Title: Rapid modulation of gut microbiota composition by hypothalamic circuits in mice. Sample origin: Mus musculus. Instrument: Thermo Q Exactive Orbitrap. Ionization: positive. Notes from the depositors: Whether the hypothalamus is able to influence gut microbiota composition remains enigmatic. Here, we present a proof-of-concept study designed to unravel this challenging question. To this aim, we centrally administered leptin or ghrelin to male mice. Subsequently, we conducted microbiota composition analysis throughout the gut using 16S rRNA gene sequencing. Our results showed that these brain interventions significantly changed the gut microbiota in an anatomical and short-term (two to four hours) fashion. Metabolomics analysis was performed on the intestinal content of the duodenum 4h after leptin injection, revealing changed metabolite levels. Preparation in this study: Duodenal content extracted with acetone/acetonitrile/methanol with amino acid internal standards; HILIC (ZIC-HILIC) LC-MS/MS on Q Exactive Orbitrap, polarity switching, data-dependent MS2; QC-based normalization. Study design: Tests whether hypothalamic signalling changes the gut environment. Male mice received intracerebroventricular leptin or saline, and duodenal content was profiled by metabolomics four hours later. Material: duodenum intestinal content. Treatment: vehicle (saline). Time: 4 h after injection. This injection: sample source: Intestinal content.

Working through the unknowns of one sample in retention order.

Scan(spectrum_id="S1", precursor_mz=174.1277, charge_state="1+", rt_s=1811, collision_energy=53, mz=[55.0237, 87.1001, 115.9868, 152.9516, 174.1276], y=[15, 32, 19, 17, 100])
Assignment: Ion formula probably C12H16N+.

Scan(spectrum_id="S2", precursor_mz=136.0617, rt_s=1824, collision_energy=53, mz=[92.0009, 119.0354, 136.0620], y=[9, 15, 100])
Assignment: The ion is C5H6N5+. A better scan would help confirm this. Confidence 0.98.
Peak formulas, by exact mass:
  136.0620 C5H6N5+ (precursor)
  119.0354 C5H3N4+ (NH3 lost)

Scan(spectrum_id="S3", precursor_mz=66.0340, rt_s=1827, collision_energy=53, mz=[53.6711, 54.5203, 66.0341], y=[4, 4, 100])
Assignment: Ion formula probably C4H4N+. This ion alone may not settle the call.

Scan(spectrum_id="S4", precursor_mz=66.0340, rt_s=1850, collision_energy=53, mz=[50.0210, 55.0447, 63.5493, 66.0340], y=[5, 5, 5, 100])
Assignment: Ion formula probably C4H4N+. This ion alone may not settle the call.

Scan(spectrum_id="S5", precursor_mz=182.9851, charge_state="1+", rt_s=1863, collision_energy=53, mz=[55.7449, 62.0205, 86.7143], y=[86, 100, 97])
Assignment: Likely inorganic or metal-containing ion. A better scan would help confirm this. Confidence 0.78.

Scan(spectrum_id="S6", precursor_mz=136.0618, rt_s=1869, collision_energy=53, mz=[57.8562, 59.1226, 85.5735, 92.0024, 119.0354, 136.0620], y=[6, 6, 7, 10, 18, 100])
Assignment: The ion is C5H6N5+. A better scan would help confirm this.

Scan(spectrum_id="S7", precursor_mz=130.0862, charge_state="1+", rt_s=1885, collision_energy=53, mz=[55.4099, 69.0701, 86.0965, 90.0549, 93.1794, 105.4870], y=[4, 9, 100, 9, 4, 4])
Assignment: The ion is C6H12NO2+. Confidence 1.00.
Peak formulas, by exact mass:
  90.0549 C3H8NO2+ (C3H4 lost)
  86.0965 C5H12N+ (CO2 lost)
  69.0701 C5H9+ (CH3NO2 lost)

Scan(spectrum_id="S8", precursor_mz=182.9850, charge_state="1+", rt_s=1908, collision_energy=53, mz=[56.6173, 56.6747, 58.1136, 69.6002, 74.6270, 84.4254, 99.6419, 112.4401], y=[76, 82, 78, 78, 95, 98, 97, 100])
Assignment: Likely inorganic or metal-containing ion. A better scan would help confirm this. Confidence 0.78.

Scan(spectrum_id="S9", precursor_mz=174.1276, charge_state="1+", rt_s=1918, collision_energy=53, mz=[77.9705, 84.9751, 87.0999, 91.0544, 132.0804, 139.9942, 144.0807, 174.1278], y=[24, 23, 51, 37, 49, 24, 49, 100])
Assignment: The ion is C12H16N+. A better scan would help confirm this. Confidence 0.94.
Peak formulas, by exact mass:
  174.1278 C12H16N+ (precursor)
  144.0807 C10H10N+ (C2H6 lost)
  132.0804 C9H10N+ (C3H6 lost)
  91.0544 C7H7+ (C5H9N lost)
Chance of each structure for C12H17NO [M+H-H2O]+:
  Pentedrone, CCCC(NC)C(=O)c1ccccc1 0.11
  other 0.89

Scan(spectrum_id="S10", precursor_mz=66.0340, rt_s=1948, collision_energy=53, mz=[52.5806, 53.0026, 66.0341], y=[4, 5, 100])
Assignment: Ion formula probably C4H4N+. This ion alone may not settle the call.

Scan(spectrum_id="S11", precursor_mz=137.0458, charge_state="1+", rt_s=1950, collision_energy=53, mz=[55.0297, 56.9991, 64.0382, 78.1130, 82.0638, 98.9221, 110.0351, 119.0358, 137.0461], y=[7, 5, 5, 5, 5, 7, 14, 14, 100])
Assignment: Tentatively Allopurinol, Oc1ncnc2n[nH]cc12 (C5H4N4O, [M+H]+). Class: Pyrazolopyrimidines. Confidence 0.56.
Peak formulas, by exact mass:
  137.0461 C5H5N4O+ (precursor)
  119.0358 C5H3N4+ (H2O lost)
  110.0351 C4H4N3O+ (HCN lost)
  55.0297 C2H3N2+ (C3H2N2O lost)
Chance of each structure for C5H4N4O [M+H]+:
  Allopurinol, Oc1ncnc2n[nH]cc12 0.56
  Hypoxanthine, Oc1ncnc2nc[nH]c12 0.09
  other 0.35

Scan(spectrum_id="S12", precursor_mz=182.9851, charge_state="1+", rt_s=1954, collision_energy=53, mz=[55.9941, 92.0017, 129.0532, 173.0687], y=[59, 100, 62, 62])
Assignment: Likely inorganic or metal-containing ion. A better scan would help confirm this. Confidence 0.78.
